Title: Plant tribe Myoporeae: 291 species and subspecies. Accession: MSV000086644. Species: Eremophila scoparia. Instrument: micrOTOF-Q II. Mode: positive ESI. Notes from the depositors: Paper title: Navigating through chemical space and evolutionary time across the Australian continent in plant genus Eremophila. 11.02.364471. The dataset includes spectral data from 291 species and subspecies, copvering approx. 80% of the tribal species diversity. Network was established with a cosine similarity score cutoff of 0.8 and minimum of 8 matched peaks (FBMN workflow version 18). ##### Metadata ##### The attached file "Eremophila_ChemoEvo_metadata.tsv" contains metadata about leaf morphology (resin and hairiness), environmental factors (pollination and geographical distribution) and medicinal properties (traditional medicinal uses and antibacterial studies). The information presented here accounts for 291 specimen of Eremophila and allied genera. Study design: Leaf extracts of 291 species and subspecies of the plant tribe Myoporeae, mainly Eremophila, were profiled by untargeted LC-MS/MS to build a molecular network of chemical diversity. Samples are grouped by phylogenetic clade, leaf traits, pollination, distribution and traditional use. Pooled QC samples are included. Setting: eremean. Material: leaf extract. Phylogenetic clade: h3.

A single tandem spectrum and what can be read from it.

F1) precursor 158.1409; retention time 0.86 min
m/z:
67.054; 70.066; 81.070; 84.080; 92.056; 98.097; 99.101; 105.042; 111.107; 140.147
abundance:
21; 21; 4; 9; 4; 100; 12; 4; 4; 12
C6H16N5+; most likely C6H15N5 as [M+H]+. No structure assigned.
